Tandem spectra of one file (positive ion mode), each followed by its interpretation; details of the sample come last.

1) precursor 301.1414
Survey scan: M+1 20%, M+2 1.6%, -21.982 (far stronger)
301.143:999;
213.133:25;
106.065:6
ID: Composition C16H22NaO4+; not identified further. Another ion of the same compound would help confirm this. Eluted at 12.2 min. CE 30.

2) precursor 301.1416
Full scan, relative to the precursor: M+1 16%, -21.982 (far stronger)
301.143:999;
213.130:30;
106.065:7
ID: Composition C16H22NaO4+; not identified further. Another ion of the same compound would help confirm this. Eluted at 12.1 min. CE 30.

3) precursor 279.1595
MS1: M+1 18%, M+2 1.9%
149.024:999 (C8H5O3+)
ID: Tentatively Dibutyl phthalate, CCCCOC(=O)c1ccccc1C(=O)OCCCC or a related isomer (C16H22O4, [M+H]+). Likely class: Benzene and substituted derivatives. Eluted at 12.2 min. CE 30.
Chance of each structure for C16H22O4 [M+H]+: Dibutyl phthalate, CCCCOC(=O)c1ccccc1C(=O)OCCCC, p=48% | Diisobutyl phthalate, CC(C)COC(=O)c1ccccc1C(=O)OCC(C)C, p=7% | Octyl hydrogen phthalate, CCCCCCCCOC(=O)c1ccccc1C(=O)O, p=6% | Butyl isobutyl phthalate, CCCCOC(=O)c1ccccc1C(=O)OCC(C)C, p=3% | not listed, p=36%

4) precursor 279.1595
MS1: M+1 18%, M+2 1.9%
149.024:999 (C8H5O3+)
ID: Tentatively Dibutyl phthalate, CCCCOC(=O)c1ccccc1C(=O)OCCCC or a related isomer (C16H22O4, [M+H]+). Likely class: Benzene and substituted derivatives. Eluted at 12.1 min. CE 30.
Chance of each structure for C16H22O4 [M+H]+: Dibutyl phthalate, CCCCOC(=O)c1ccccc1C(=O)OCCCC, p=48% | Diisobutyl phthalate, CC(C)COC(=O)c1ccccc1C(=O)OCC(C)C, p=6% | Octyl hydrogen phthalate, CCCCCCCCOC(=O)c1ccccc1C(=O)O, p=6% | not listed, p=40%

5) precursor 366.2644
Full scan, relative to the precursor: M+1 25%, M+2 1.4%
88.112:999 (C5H14N+)
ID: Ion formula probably C21H36NO4+. Eluted at 12.1 min. CE 30.

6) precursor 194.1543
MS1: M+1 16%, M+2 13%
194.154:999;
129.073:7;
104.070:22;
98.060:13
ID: Composition C12H20NO+; not identified further. This scan alone may not settle the call. Eluted at 12.2 min. CE 30.

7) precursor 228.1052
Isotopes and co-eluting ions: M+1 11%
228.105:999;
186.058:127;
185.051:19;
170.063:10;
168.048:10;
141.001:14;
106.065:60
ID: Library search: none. Formula candidates: C11H18NO2S+ (91% of fragment height). The first would be C11H17NO2S as [M+H]+. Under C11H18NO2S+: main product ions: 186.058 C8H12NO2S+, 170.063 C8H12NOS+, 168.048 C8H10NOS+, 141.001 C6H5O2S+, 106.065 C7H8N+. Mass differences fit C3H6 to 186.058. Eluted at 12.1 min. CE 30.

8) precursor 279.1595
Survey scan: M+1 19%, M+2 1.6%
149.024:999 (C8H5O3+)
ID: Tentatively Dibutyl phthalate, CCCCOC(=O)c1ccccc1C(=O)OCCCC or a related isomer (C16H22O4, [M+H]+). Eluted at 12.1 min. CE 30.
Chance of each structure for C16H22O4 [M+H]+: Dibutyl phthalate, CCCCOC(=O)c1ccccc1C(=O)OCCCC, p=48% | Diisobutyl phthalate, CC(C)COC(=O)c1ccccc1C(=O)OCC(C)C, p=6% | Octyl hydrogen phthalate, CCCCCCCCOC(=O)c1ccccc1C(=O)O, p=6% | not listed, p=40%

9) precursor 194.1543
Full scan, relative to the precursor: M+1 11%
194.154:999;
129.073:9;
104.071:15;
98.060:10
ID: Composition C12H20NO+; not identified further. This scan alone may not settle the call. Eluted at 12.3 min. CE 30.

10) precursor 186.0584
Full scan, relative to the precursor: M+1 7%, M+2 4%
186.058:999 (C8H12NO2S+ precursor);
168.048:22 (C8H10NOS+ (loss of H2O));
106.065:62 (C7H8N+ (loss of CH4O2S));
93.057:10 (C6H7N+•)
ID: Ion formula probably C8H12NO2S+. The call may need more than this one scan. Eluted at 12.2 min. CE 30.

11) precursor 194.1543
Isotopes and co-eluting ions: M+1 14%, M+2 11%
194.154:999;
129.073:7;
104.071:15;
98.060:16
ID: Composition C12H20NO+; not identified further. This scan alone may not settle the call. Eluted at 12.3 min. CE 30.

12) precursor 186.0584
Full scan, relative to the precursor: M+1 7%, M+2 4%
186.058:999 (C8H12NO2S+ precursor);
168.048:18 (C8H10NOS+ (loss of H2O));
106.065:62 (C7H8N+ (loss of CH4O2S));
93.057:12 (C6H7N+•)
ID: Ion formula probably C8H12NO2S+. The call may need more than this one scan. Eluted at 12.2 min. CE 30.

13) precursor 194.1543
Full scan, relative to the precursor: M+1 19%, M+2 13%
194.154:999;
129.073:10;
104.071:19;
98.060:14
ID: Composition C12H20NO+; not identified further. This scan alone may not settle the call. Eluted at 12.2 min. CE 30.

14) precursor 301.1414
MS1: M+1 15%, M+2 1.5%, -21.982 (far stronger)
301.143:999 (C16H22NaO4+ precursor);
213.125:28 (C13H18NaO+ (loss of C3H4O3));
106.065:8
ID: Tentatively Dibutyl phthalate, CCCCOC(=O)c1ccccc1C(=O)OCCCC or a related isomer (C16H22O4, [M+Na]+). Another ion of the same compound would help confirm this. Eluted at 12.2 min. CE 30.

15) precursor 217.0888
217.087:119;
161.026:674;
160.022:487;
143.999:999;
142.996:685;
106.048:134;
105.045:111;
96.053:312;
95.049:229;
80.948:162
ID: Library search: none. No confident formula. Mass differences fit C4H8 to 161.026. Small ions: 95.049 C6H7O+. Eluted at 12.2 min. CE 30.

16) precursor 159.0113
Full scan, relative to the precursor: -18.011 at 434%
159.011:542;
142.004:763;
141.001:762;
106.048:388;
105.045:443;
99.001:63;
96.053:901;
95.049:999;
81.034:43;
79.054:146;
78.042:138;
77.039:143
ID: Best structure, with high confidence: Benzenesulfonic acid, O=S(=O)(O)c1ccccc1 (C6H6O3S, [M+H]+). Some main peaks are unassigned, so the spectrum may be mixed. Eluted at 12.3 min. CE 30.

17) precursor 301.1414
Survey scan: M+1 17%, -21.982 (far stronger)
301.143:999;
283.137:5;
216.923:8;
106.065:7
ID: Composition C16H22NaO4+; not identified further. Another ion of the same compound would help confirm this. Eluted at 12.3 min. CE 30.

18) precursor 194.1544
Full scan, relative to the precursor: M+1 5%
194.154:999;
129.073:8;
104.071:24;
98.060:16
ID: Composition C12H20NO+; not identified further. This scan alone may not settle the call. Eluted at 12.1 min. CE 30.

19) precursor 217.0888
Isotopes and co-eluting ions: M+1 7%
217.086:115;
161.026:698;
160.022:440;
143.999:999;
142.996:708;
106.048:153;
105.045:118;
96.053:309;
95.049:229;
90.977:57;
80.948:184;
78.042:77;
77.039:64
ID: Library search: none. No confident formula. Mass differences fit C4H8 to 161.026. Small ions: 95.049 C6H7O+. Eluted at 12.3 min. CE 30.

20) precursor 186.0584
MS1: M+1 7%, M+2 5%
186.058:999 (C8H12NO2S+ precursor);
168.048:18 (C8H10NOS+ (loss of H2O));
106.065:64 (C7H8N+ (loss of CH4O2S));
93.057:10 (C6H7N+•)
ID: Ion formula probably C8H12NO2S+. The call may need more than this one scan. Eluted at 12.3 min. CE 30.

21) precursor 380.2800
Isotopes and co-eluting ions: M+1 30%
217.970:62;
102.128:999 (C6H16N+)
ID: Ion formula probably C22H38NO4+. Eluted at 12.3 min. CE 30.

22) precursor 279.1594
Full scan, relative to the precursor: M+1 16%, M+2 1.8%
149.023:999 (C8H5O3+)
ID: Tentatively Dibutyl phthalate, CCCCOC(=O)c1ccccc1C(=O)OCCCC or a related isomer (C16H22O4, [M+H]+). Likely class: Benzene and substituted derivatives. Eluted at 12.3 min. CE 30.
Chance of each structure for C16H22O4 [M+H]+: Dibutyl phthalate, CCCCOC(=O)c1ccccc1C(=O)OCCCC, p=47% | Diisobutyl phthalate, CC(C)COC(=O)c1ccccc1C(=O)OCC(C)C, p=6% | Octyl hydrogen phthalate, CCCCCCCCOC(=O)c1ccccc1C(=O)O, p=5% | not listed, p=42%

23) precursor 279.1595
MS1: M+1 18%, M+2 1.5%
149.023:999 (C8H5O3+)
ID: Tentatively Dibutyl phthalate, CCCCOC(=O)c1ccccc1C(=O)OCCCC or a related isomer (C16H22O4, [M+H]+). Likely class: Benzene and substituted derivatives. Eluted at 12.2 min. CE 30.
Chance of each structure for C16H22O4 [M+H]+: Dibutyl phthalate, CCCCOC(=O)c1ccccc1C(=O)OCCCC, p=47% | Diisobutyl phthalate, CC(C)COC(=O)c1ccccc1C(=O)OCC(C)C, p=6% | Octyl hydrogen phthalate, CCCCCCCCOC(=O)c1ccccc1C(=O)O, p=5% | not listed, p=42%

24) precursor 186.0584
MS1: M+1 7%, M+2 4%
186.058:999 (C8H12NO2S+ precursor);
168.048:19 (C8H10NOS+ (loss of H2O));
106.065:55 (C7H8N+ (loss of CH4O2S));
93.057:12 (C6H7N+•)
ID: Ion formula probably C8H12NO2S+. The call may need more than this one scan. Eluted at 12.1 min. CE 30.

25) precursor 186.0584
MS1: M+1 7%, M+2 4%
186.058:999 (C8H12NO2S+ precursor);
168.048:23 (C8H10NOS+ (loss of H2O));
106.065:57 (C7H8N+ (loss of CH4O2S));
93.057:14 (C6H7N+•)
ID: Ion formula probably C8H12NO2S+. The call may need more than this one scan. Eluted at 12.2 min. CE 30.

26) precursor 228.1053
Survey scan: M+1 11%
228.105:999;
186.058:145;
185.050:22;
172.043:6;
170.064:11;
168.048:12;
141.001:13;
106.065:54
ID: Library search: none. Formula candidates: C11H18NO2S+ (100% of fragment height). The first would be C11H17NO2S as [M+H]+. Under C11H18NO2S+: peaks explained: 186.058 C8H12NO2S+, 172.043 C7H10NO2S+, 170.064 C8H12NOS+, 168.048 C8H10NOS+, 141.001 C6H5O2S+, 106.065 C7H8N+. Mass differences fit C3H6 to 186.058. Eluted at 12.2 min. CE 30.

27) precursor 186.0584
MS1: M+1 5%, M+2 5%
186.058:999 (C8H12NO2S+ precursor);
168.048:18 (C8H10NOS+ (loss of H2O));
106.065:62 (C7H8N+ (loss of CH4O2S));
93.057:12 (C6H7N+•)
ID: Ion formula probably C8H12NO2S+. The call may need more than this one scan. Eluted at 12.1 min. CE 30.

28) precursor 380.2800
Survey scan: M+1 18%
217.974:95;
102.128:999 (C6H16N+)
ID: Ion formula probably C22H38NO4+. Eluted at 12.3 min. CE 30.

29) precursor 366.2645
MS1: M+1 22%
88.112:999 (C5H14N+)
ID: Ion formula probably C21H36NO4+. Eluted at 12.3 min. CE 30.

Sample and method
Source: Arabidopsis thaliana
MS platform: Thermo Q Exactive HF hybrid Orbitrap
Sample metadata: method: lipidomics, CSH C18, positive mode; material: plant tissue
Study: Arabidopsis Nit1 knockout metabolomics
